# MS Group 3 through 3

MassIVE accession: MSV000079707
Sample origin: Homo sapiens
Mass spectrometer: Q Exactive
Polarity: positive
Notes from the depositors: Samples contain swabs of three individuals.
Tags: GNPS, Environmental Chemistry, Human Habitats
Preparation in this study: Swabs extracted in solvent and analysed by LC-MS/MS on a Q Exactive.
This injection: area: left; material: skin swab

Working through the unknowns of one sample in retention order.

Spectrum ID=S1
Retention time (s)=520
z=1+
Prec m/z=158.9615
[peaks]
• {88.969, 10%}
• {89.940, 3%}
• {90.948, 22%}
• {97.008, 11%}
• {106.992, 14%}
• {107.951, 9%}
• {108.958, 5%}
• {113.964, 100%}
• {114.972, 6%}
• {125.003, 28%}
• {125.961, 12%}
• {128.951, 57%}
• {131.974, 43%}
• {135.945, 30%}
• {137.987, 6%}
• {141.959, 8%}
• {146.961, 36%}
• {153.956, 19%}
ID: Likely inorganic or metal-containing ion. Estimated probability 0.80.

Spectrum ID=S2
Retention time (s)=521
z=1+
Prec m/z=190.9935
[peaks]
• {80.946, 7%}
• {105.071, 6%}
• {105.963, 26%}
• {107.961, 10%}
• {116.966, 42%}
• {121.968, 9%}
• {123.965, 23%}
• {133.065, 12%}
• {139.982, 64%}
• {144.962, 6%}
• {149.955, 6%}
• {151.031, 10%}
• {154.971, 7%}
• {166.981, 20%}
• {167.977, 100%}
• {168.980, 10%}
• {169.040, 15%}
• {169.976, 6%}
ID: Likely inorganic or metal-containing ion. Estimated probability 0.80.

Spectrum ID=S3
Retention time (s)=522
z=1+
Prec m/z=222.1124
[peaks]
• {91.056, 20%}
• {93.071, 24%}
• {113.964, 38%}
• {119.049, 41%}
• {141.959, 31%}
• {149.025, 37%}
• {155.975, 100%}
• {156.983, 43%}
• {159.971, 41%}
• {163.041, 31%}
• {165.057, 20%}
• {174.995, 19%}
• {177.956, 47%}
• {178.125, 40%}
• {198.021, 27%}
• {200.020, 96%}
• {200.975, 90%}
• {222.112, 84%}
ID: Composition C12H16NO3+; not identified further. A better scan would help confirm this. Some main peaks are unassigned, so the spectrum may be mixed.

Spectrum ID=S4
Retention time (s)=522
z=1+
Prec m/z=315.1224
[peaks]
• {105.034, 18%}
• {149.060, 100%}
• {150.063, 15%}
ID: [M+H]+ of C18H18O5; probably Diethylene glycol dibenzoate, O=C(OCCOCCOC(=O)c1ccccc1)c1ccccc1 or a near isomer. Estimated probability 0.89.
Annotated peaks: 149.060 = C9H9O2+ | 105.034 = C7H5O+
Candidates for C18H18O5 [M+H]+, with the chance of each: Diethylene glycol dibenzoate, O=C(OCCOCCOC(=O)c1ccccc1)c1ccccc1 0.42 | other 0.58

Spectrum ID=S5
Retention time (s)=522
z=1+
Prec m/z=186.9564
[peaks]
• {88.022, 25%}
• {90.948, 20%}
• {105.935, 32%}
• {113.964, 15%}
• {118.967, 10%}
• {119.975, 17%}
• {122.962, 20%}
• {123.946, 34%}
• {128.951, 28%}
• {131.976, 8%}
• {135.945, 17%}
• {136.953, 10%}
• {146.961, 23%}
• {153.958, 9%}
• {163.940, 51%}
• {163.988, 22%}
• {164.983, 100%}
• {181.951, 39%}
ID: Likely inorganic or metal-containing ion. Estimated probability 0.80.

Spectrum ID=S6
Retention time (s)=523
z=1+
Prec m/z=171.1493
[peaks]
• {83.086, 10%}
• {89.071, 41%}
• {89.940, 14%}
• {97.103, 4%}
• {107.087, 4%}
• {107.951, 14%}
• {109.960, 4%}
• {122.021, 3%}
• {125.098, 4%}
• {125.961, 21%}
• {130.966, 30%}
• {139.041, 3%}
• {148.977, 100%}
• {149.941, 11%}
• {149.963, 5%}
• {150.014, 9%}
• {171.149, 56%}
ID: Tentative composition C9H19N2O+. This spectrum alone may not be enough to confirm it. Some main peaks are unassigned, so the spectrum may be mixed.

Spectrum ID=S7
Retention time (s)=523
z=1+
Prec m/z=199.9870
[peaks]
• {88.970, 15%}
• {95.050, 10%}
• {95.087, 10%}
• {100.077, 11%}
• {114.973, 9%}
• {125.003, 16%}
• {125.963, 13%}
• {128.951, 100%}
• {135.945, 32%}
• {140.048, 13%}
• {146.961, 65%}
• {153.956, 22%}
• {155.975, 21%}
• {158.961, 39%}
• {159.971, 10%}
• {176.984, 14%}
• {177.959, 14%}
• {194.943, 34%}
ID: Likely inorganic or metal-containing ion. Estimated probability 0.80.

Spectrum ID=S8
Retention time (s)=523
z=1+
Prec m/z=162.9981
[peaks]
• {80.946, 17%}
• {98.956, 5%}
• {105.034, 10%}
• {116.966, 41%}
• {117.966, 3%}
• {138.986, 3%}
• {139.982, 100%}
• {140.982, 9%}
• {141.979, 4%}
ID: Likely inorganic or metal-containing ion. Estimated probability 0.80.

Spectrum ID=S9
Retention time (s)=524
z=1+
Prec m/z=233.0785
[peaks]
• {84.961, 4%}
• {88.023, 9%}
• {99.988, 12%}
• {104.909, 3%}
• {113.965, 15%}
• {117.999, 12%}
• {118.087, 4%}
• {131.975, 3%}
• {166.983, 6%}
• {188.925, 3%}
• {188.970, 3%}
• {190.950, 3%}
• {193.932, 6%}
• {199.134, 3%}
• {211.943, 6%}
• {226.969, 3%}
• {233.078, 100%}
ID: Likely inorganic or metal-containing ion. A better scan would help confirm this. Estimated probability 0.78.

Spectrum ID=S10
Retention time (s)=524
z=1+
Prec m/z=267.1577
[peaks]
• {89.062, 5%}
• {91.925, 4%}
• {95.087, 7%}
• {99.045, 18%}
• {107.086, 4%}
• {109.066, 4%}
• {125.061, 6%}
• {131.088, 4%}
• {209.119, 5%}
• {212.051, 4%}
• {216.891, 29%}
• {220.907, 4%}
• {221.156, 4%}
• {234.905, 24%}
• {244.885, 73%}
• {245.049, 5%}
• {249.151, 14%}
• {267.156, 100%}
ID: Not annotated.

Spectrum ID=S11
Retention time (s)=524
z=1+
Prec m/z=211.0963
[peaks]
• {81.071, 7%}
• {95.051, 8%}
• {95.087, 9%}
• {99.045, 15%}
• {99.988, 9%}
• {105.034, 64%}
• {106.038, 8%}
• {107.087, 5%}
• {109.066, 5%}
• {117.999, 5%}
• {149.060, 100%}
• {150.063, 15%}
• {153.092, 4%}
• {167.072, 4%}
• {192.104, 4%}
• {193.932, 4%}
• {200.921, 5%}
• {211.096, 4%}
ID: [M+H]+ of C11H14O4; best candidate, uncertain: 2-(2-Hydroxyethoxy)ethyl benzoate, O=C(OCCOCCO)c1ccccc1. Class: Benzene and substituted derivatives. Estimated probability 0.54.
Annotated peaks: 211.096 = precursor | 149.060 = C9H9O2+ (loss of C2H6O2) | 109.066 = C7H9O+ | 105.034 = C7H5O+ | 99.045 = C5H7O2+
Candidates for C11H14O4 [M+H]+, with the chance of each: 2-(2-Hydroxyethoxy)ethyl benzoate, O=C(OCCOCCO)c1ccccc1 0.54 | other 0.46

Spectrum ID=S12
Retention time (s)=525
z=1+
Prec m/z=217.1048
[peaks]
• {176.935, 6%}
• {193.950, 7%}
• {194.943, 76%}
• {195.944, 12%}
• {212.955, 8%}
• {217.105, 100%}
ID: Likely inorganic or metal-containing ion. Estimated probability 0.80.

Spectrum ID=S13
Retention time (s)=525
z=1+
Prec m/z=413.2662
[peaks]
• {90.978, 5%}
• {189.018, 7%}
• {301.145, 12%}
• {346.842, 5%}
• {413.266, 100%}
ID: Tentative composition C24H38NaO4+.

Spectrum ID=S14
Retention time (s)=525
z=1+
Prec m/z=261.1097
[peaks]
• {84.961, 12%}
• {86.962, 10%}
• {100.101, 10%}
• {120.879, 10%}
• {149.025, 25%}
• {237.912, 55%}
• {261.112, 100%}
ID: Likely inorganic or metal-containing ion. A better scan would help confirm this. Estimated probability 0.78.

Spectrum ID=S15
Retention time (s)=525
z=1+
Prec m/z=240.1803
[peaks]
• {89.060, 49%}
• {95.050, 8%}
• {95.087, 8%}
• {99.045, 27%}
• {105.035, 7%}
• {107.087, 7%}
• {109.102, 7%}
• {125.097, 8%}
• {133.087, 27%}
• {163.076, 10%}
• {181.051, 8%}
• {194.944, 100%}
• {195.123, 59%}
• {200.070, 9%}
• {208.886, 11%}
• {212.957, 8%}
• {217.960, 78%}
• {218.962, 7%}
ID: Tentative composition C10H26NO5+. Some main peaks are unassigned, so the spectrum may be mixed.
